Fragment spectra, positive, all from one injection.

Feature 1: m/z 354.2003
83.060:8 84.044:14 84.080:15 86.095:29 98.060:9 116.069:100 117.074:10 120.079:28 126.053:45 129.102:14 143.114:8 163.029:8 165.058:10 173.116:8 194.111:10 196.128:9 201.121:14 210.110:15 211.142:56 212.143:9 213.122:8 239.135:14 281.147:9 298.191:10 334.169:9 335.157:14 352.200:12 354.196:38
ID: Ion formula probably C17H28N3O5+. A better scan would help confirm this. Confidence 0.76. Eluted at 2.9 min.
Peaks: 83.060 C4H7N2+; 84.044 C4H6NO+; 84.080 C5H10N+; 86.095 C5H12N+; 98.060 C5H8NO+; 116.069 C5H10NO2+; 120.079 C8H10N+; 126.053 C6H8NO2+; 129.102 C6H13N2O+; 173.116 C9H17O3+ (loss of C8H11N3O2); 194.111 C6H16N3O4+ (loss of C11H12O); 196.128 C6H18N3O4+ (loss of C11H10O); 201.121 C9H17N2O3+ (loss of C8H11NO2); 210.110 C11H16NO3+ (loss of C6H12N2O2); 211.142 C11H19N2O2+ (loss of C6H9NO3); 213.122 C10H17N2O3+ (loss of C7H11NO2); 239.135 C12H19N2O3+ (loss of C5H9NO2); 281.147 C14H21N2O4+ (loss of C3H7NO); 354.196 precursor

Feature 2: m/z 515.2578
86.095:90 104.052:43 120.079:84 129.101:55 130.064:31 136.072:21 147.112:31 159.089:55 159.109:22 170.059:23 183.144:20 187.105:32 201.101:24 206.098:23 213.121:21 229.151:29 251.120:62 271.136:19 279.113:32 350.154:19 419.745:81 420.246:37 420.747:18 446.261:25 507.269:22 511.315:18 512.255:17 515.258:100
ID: Small ions: 130.064 C9H8N+, 86.095 C5H12N+. Eluted at 2.9 min.

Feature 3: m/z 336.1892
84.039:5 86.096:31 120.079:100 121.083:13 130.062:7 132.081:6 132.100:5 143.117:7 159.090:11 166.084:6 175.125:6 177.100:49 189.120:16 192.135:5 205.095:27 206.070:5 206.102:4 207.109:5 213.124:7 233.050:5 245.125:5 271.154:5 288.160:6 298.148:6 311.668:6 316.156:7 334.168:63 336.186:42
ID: Ion formula probably C17H26N3O4+. A better scan would help confirm this. Confidence 0.74. Eluted at 2.9 min.
Peaks: 86.096 C5H12N+; 120.079 C8H10N+; 132.100 C6H14NO2+; 143.117 C7H15N2O+ (loss of C10H11NO3); 159.090 C10H11N2+ (loss of C7H15NO4); 166.084 C9H12NO2+ (loss of C8H14N2O2); 177.100 C10H13N2O+ (loss of C7H13NO3); 189.120 C8H17N2O3+ (loss of C9H9NO); 192.135 C12H18NO+ (loss of C5H8N2O3); 205.095 C11H13N2O2+ (loss of C6H13NO2); 213.124 C15H17O+ (loss of C2H9N3O3); 245.125 C14H17N2O2+ (loss of C3H9NO2); 336.186 precursor
Structure candidates for C17H25N3O4 [M+H]+, most likely first: Phe-Ala-Val, CC(NC(=O)C(N)Cc1ccccc1)C(=O)NC(C(=O)O)C(C)C (0.09); Phe-Gly-Leu, CC(C)CC(NC(=O)CNC(=O)C(N)Cc1ccccc1)C(=O)O (0.07); Leu-Gly-Phe, CC(C)CC(N)C(=O)NCC(=O)NC(Cc1ccccc1)C(=O)O (0.05); Gly-Phe-Ile, CCC(C)C(NC(=O)C(Cc1ccccc1)NC(=O)CN)C(=O)O (0.05); Phe-Gly-Ile, CCC(C)C(NC(=O)CNC(=O)C(N)Cc1ccccc1)C(=O)O (0.04); something else (0.70)

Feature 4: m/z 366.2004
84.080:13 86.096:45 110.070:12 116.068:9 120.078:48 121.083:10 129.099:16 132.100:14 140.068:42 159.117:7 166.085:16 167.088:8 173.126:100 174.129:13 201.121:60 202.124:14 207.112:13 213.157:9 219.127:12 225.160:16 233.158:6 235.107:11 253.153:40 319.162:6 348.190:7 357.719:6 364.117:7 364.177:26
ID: C18H28N3O5+; most likely C18H27N3O5 as [M+H]+. No structure assigned. Confidence 0.76. Eluted at 2.9 min.
Peaks: 84.080 C5H10N+; 86.096 C5H12N+; 110.070 C5H8N3+; 116.068 C5H10NO2+; 132.100 C6H14NO2+; 140.068 C7H10NO2+; 166.085 C9H12NO2+; 173.126 C8H17N2O2+ (loss of C10H11NO3); 201.121 C9H17N2O3+ (loss of C9H11NO2); 207.112 C11H15N2O2+ (loss of C7H13NO3); 213.157 C11H21N2O2+ (loss of C7H7NO3); 225.160 C17H21+ (loss of CH7N3O5); 235.107 C12H15N2O3+ (loss of C6H13NO2); 253.153 C13H21N2O3+ (loss of C5H7NO2); 319.162 C17H23N2O4+ (loss of CH5NO); 348.190 C18H26N3O4+ (loss of H2O)
Structure candidates for C18H27N3O5 [M+H]+, most likely first: Ser-Leu-Phe, CC(C)CC(NC(=O)C(N)CO)C(=O)NC(Cc1ccccc1)C(=O)O (0.21); Leu-Ser-Phe, CC(C)CC(N)C(=O)NC(CO)C(=O)NC(Cc1ccccc1)C(=O)O (0.18); Ser-Ile-Phe, CCC(C)C(NC(=O)C(N)CO)C(=O)NC(Cc1ccccc1)C(=O)O (0.05); Phe-Ser-Leu, CC(C)CC(NC(=O)C(CO)NC(=O)C(N)Cc1ccccc1)C(=O)O (0.04); CC(C)CC(NC(=O)C(O)CN)C(=O)NC(Cc1ccccc1)C(=O)O (0.04); something else (0.48)

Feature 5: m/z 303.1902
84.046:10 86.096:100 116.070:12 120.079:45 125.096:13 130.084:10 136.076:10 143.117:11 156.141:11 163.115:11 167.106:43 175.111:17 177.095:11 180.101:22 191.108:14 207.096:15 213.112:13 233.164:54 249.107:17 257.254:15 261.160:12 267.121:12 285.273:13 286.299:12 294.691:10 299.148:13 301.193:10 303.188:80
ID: Ion formula probably C14H27N2O5+. Another ion of the same compound would help confirm this. Confidence 0.50. Eluted at 2.9 min.
Peaks: 86.096 C5H12N+; 116.070 C5H10NO2+ (loss of C9H17NO3); 120.079 C8H10N+ (loss of C6H17NO5); 125.096 C8H13O+ (loss of C6H14N2O4); 130.084 C6H12NO2+ (loss of C8H15NO3); 143.117 C7H15N2O+ (loss of C7H12O4); 167.106 C10H15O2+ (loss of C4H12N2O3); 175.111 C12H15O+ (loss of C2H12N2O4); 207.096 C7H15N2O5+ (loss of C7H12); 303.188 precursor

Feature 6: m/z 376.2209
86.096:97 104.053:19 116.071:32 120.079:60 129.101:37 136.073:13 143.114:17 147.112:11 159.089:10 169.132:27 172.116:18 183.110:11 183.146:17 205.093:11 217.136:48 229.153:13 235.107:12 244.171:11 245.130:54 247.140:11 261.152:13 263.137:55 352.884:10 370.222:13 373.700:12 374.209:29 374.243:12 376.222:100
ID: Ion formula probably C20H30N3O4+. A better scan would help confirm this. Confidence 0.73. Eluted at 2.9 min.
Peaks: 86.096 C5H12N+; 116.071 C5H10NO2+; 120.079 C8H10N+; 129.101 C6H13N2O+; 136.073 C8H10NO+; 147.112 C6H15N2O2+; 159.089 C10H11N2+; 169.132 C9H17N2O+; 183.110 C9H15N2O2+ (loss of C11H15NO2); 183.146 C10H19N2O+ (loss of C10H11NO3); 229.153 C11H21N2O3+ (loss of C9H9NO); 235.107 C12H15N2O3+ (loss of C8H15NO); 245.130 C19H17+ (loss of CH13N3O4); 247.140 C14H19N2O2+ (loss of C6H11NO2); 263.137 C14H19N2O3+ (loss of C6H11NO); 376.222 precursor
Structure candidates for C20H29N3O4 [M+H]+, most likely first: Phe-Pro-Ile, CCC(C)C(NC(=O)C1CCCN1C(=O)C(N)Cc1ccccc1)C(=O)O (0.13); Leu-Phe-Pro, CC(C)CC(N)C(=O)NC(Cc1ccccc1)C(=O)N1CCCC1C(=O)O (0.07); Ile-Phe-Pro, CCC(C)C(N)C(=O)NC(Cc1ccccc1)C(=O)N1CCCC1C(=O)O (0.04); something else (0.76)

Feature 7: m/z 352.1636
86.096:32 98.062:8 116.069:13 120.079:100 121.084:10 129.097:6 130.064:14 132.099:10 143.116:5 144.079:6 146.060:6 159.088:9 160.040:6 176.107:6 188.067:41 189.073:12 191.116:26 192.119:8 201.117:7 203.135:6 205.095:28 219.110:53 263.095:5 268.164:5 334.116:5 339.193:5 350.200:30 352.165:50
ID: Likely H-phe-trp-oh, NC(Cc1ccccc1)C(=O)NC(Cc1c[nH]c2ccccc12)C(=O)O or a close isomer (C20H21N3O3, [M+H]+). Confidence 0.75. Eluted at 3.0 min.
Peaks: 86.096 C5H12N+; 116.069 C5H10NO2+; 120.079 C8H10N+; 130.064 C9H8N+; 143.116 C7H15N2O+; 144.079 C10H10N+; 146.060 C9H8NO+; 176.107 C11H14NO+ (loss of C9H8N2O2); 188.067 C11H10NO2+ (loss of C9H12N2O); 191.116 C11H15N2O+ (loss of C9H7NO2); 205.095 C11H13N2O2+ (loss of C9H9NO); 219.110 C12H15N2O2+ (loss of C8H7NO); 352.165 precursor
Structure candidates for C20H21N3O3 [M+H]+, most likely first: H-phe-trp-oh, NC(Cc1ccccc1)C(=O)NC(Cc1c[nH]c2ccccc12)C(=O)O (0.75); something else (0.25)

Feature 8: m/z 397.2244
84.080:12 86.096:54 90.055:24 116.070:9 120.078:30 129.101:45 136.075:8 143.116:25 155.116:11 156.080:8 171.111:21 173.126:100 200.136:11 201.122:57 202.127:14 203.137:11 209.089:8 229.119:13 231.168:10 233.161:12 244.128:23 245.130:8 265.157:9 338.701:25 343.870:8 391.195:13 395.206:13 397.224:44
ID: Small ions: 156.080 C11H10N+, 116.070 C5H10NO2+, 90.055 C3H8NO2+, 86.096 C5H12N+, 84.080 C5H10N+. Eluted at 3.0 min.

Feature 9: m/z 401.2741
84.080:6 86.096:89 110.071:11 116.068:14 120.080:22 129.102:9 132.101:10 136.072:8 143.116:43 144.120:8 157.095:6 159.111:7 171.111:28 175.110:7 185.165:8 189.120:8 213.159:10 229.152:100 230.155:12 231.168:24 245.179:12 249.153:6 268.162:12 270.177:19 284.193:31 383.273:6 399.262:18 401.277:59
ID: Small ions: 129.102 C6H13N2O+, 120.080 C8H10N+, 86.096 C5H12N+, 84.080 C5H10N+. Eluted at 3.0 min.

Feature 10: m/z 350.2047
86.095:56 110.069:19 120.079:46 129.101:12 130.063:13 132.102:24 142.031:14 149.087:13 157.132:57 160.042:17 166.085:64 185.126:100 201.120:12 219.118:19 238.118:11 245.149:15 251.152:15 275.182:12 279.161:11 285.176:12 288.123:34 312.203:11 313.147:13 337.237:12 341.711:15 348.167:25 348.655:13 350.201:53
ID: Ion formula probably C18H28N3O4+. Confidence 0.56. Eluted at 3.0 min.
Peaks: 86.095 C5H12N+; 110.069 C5H8N3+; 120.079 C8H10N+; 129.101 C6H13N2O+; 130.063 C9H8N+; 132.102 C6H14NO2+; 157.132 C8H17N2O+ (loss of C10H11NO3); 166.085 C9H12NO2+ (loss of C9H16N2O2); 185.126 C9H17N2O2+ (loss of C9H11NO2); 201.120 C9H17N2O3+ (loss of C9H11NO); 251.152 C17H19N2+ (loss of CH9NO4); 285.176 C14H25N2O4+ (loss of C4H3N); 350.201 precursor
Structure candidates for C18H27N3O4 [M+H]+, most likely first: Ala-Leu-Phe, CC(C)CC(NC(=O)C(C)N)C(=O)NC(Cc1ccccc1)C(=O)O (0.21); Ala-Ile-Phe, CCC(C)C(NC(=O)C(C)N)C(=O)NC(Cc1ccccc1)C(=O)O (0.09); Leu-Ala-Phe, CC(C)CC(N)C(=O)NC(C)C(=O)NC(Cc1ccccc1)C(=O)O (0.08); Ile-Ala-Phe, CCC(C)C(N)C(=O)NC(C)C(=O)NC(Cc1ccccc1)C(=O)O (0.05); something else (0.57)

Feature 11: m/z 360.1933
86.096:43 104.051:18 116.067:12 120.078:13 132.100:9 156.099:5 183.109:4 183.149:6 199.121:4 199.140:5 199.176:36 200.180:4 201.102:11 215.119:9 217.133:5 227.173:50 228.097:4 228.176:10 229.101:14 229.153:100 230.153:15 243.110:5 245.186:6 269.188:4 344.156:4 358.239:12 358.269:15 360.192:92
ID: C16H30N3O4S+; most likely C16H29N3O4S as [M+H]+. No structure assigned. Confidence 0.80. Eluted at 3.0 min.
Peaks: 86.096 C5H12N+; 104.051 C4H10NS+; 120.078 C8H10N+; 132.100 C6H14NO2+; 156.099 C8H14NO2+; 199.121 C13H15N2+ (loss of C3H15NO4S); 201.102 C9H17N2OS+ (loss of C7H13NO3); 215.119 C10H19N2OS+ (loss of C6H11NO3); 227.173 C12H23N2O2+ (loss of C4H7NO2S); 229.101 C15H17S+ (loss of CH13N3O4); 229.153 C11H21N2O3+ (loss of C5H9NOS); 230.153 C15H20NO+ (loss of CH10N2O3S); 360.192 precursor
Structure candidates for C16H29N3O4S [M+H]+, most likely first: Met-Pro-Ile, CCC(C)C(NC(=O)C1CCCN1C(=O)C(N)CCSC)C(=O)O (0.16); Met-Pro-Leu, CSCCC(N)C(=O)N1CCCC1C(=O)NC(CC(C)C)C(=O)O (0.05); something else (0.79)

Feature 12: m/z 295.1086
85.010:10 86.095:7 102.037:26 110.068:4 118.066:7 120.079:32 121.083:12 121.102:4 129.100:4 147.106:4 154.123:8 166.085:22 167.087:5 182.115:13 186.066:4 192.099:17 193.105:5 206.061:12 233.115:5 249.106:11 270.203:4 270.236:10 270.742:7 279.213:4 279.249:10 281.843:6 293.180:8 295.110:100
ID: Ion formula probably C14H19N2O3S+. A better scan would help confirm this. Confidence 0.66. Eluted at 3.0 min.
Peaks: 85.010 C4H5S+; 86.095 C5H12N+; 102.037 C4H8NS+ (loss of C10H11NO3); 118.066 C5H12NS+ (loss of C9H7NO3); 120.079 C8H10N+ (loss of C6H9NO3S); 129.100 C6H13N2O+ (loss of C8H6O2S); 166.085 C9H12NO2+ (loss of C5H7NOS); 182.115 C10H16NO2+ (loss of C4H3NOS); 192.099 C11H14NO2+ (loss of C3H5NOS); 206.061 C11H12NOS+ (loss of C3H7NO2); 233.115 C14H17O3+ (loss of H2N2S); 249.106 C13H17N2OS+ (loss of CH2O2); 295.110 precursor

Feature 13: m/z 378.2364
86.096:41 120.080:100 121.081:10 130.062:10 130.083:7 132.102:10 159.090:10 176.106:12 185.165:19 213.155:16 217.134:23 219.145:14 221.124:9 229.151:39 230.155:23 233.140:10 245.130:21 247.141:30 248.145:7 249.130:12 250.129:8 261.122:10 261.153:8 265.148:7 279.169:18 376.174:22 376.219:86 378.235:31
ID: Ion formula probably C20H32N3O4+. A better scan would help confirm this. Confidence 0.75. Eluted at 3.0 min.
Peaks: 86.096 C5H12N+; 120.080 C8H10N+; 132.102 C6H14NO2+; 159.090 C10H11N2+; 176.106 C11H14NO+; 219.145 C13H19N2O+ (loss of C7H13NO3); 221.124 C12H17N2O2+ (loss of C8H15NO2); 229.151 C11H21N2O3+ (loss of C9H11NO); 245.130 C19H17+ (loss of CH15N3O4); 247.141 C14H19N2O2+ (loss of C6H13NO2); 261.122 C14H17N2O3+ (loss of C6H15NO); 279.169 C15H23N2O3+ (loss of C5H9NO); 378.235 precursor

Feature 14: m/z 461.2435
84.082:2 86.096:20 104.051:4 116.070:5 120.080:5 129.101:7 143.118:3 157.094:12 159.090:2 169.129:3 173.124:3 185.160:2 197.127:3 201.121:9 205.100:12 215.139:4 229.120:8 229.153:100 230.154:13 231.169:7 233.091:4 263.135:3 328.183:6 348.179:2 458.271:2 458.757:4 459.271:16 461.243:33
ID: C20H37N4O6S+; most likely C20H36N4O6S as [M+H]+. No structure assigned. Class: Carboxylic acids and derivatives. A better scan would help confirm this. Confidence 0.86. Eluted at 3.0 min.
Peaks: 86.096 C5H12N+; 104.051 C4H10NS+; 116.070 C5H10NO2+; 120.080 C8H10N+; 129.101 C6H13N2O+; 157.094 C7H13N2O2+; 201.121 C9H17N2O3+; 229.120 C15H17O2+; 229.153 C11H21N2O3+; 231.169 C11H23N2O3+; 461.243 precursor
Structure candidates for C20H36N4O6S [M+H]+, most likely first: CCC(C)C(NC(=O)C1CCCN1C(=O)C(CCSC)NC(=O)C(N)C(C)O)C(=O)O (in silico) (0.10); CSCCC(NC(=O)C(N)C(C)O)C(=O)N1CCCC1C(=O)NC(CC(C)C)C(=O)O (in silico) (0.05); something else (0.85)

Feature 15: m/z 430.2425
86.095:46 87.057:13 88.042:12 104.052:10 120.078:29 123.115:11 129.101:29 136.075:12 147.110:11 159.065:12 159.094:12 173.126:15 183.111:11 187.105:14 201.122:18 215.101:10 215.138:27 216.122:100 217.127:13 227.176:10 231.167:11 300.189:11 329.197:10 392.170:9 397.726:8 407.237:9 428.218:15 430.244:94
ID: Tentatively COC(=O)CCC(=O)OCCN1C(C)(C)CC(OC(=O)CCC(=O)OC)CC1(C)C (C21H35NO8, [M+H]+). A better scan would help confirm this. Confidence 0.58. Eluted at 3.1 min.
Peaks: 86.095 C5H12N+; 123.115 C9H15+; 136.075 C8H10NO+; 216.122 C10H18NO4+; 227.176 C17H23+; 430.244 precursor
Structure candidates for C21H35NO8 [M+H]+, most likely first: COC(=O)CCC(=O)OCCN1C(C)(C)CC(OC(=O)CCC(=O)OC)CC1(C)C (0.58); something else (0.42)

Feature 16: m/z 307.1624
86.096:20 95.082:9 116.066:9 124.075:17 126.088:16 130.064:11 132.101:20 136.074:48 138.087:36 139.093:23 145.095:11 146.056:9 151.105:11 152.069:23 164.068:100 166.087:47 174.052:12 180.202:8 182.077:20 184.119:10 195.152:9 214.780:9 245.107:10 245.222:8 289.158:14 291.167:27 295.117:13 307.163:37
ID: Ion formula probably C16H23N2O4+. A better scan would help confirm this. Confidence 0.70. Eluted at 3.1 min.
Peaks: 86.096 C5H12N+; 124.075 C7H10NO+ (loss of C9H13NO3); 130.064 C9H8N+ (loss of C7H15NO4); 132.101 C6H14NO2+ (loss of C10H9NO2); 136.074 C8H10NO+ (loss of C8H13NO3); 145.095 C6H13N2O2+ (loss of C10H10O2); 151.105 C5H15N2O3+ (loss of C11H8O); 152.069 C8H10NO2+ (loss of C8H13NO2); 164.068 C9H10NO2+ (loss of C7H13NO2); 174.052 C10H8NO2+ (loss of C6H15NO2); 307.163 precursor

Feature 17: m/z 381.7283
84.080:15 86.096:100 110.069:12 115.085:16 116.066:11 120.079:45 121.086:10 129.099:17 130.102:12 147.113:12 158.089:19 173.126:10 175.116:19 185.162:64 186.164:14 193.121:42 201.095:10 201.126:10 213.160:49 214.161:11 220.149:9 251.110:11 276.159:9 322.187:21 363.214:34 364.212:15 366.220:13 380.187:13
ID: Small ions: 115.085 C5H11N2O+, 86.096 C5H12N+, 84.080 C5H10N+. Eluted at 3.1 min.

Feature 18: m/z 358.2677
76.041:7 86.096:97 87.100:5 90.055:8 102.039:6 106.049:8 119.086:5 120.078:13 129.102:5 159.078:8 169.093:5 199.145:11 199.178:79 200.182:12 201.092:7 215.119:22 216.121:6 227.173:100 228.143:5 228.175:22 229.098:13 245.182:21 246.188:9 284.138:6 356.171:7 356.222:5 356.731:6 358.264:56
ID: C18H36N3O4+; most likely C18H35N3O4 as [M+H]+. No structure assigned. Confidence 0.95. Eluted at 3.1 min.
Peaks: 86.096 C5H12N+; 90.055 C3H8NO2+; 106.049 C3H8NO3+; 120.078 C8H10N+; 129.102 C6H13N2O+; 159.078 C11H11O+ (loss of C7H25N3O3); 199.145 C15H19+ (loss of C3H17N3O4); 199.178 C11H23N2O+ (loss of C7H13NO3); 227.173 C12H23N2O2+ (loss of C6H13NO2); 245.182 C12H25N2O3+ (loss of C6H11NO); 358.264 precursor
Structure candidates for C18H35N3O4 [M+H]+, most likely first: Leu-leu-leu, CC(C)CC(N)C(=O)NC(CC(C)C)C(=O)NC(CC(C)C)C(=O)O (0.14); Ile-Ile-Ile, CCC(C)C(N)C(=O)NC(C(=O)NC(C(=O)O)C(C)CC)C(C)CC (0.04); Ile-Leu-Leu, CCC(C)C(N)C(=O)NC(CC(C)C)C(=O)NC(CC(C)C)C(=O)O (0.03); Leu-Ile-Leu, CCC(C)C(NC(=O)C(N)CC(C)C)C(=O)NC(CC(C)C)C(=O)O (0.03); something else (0.76)

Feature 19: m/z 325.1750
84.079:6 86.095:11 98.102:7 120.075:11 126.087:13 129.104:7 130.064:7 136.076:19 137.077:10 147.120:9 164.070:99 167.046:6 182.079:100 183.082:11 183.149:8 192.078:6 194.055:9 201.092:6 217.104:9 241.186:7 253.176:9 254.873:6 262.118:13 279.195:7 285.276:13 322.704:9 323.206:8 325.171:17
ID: Ion formula probably C16H25N2O5+. Another ion of the same compound would help confirm this. Confidence 0.57. Eluted at 3.1 min.
Peaks: 84.079 C5H10N+; 86.095 C5H12N+; 130.064 C9H8N+ (loss of C7H17NO5); 136.076 C8H10NO+ (loss of C8H15NO4); 164.070 C9H10NO2+ (loss of C7H15NO3); 167.046 C12H7O+ (loss of C4H18N2O4); 182.079 C9H12NO3+ (loss of C7H13NO2); 183.149 C10H19N2O+ (loss of C6H6O4); 192.078 C14H10N+ (loss of C2H15NO5); 217.104 C10H17O5+ (loss of C6H8N2); 253.176 C15H25O3+ (loss of CN2O2); 325.171 precursor

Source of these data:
Species: Mus musculus
Instrument: maXis
Preparation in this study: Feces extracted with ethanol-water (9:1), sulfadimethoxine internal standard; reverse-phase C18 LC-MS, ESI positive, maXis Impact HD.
Sample metadata: material: feces; treatment: high-fat diet; health: obese only; extract: ethanol-water (9:1); method: reverse phase C18, ESI positive, maXis Impact HD; strain: C57Bl/6; time: 6 months; antibiotics: none; genotype: wild type
Dataset: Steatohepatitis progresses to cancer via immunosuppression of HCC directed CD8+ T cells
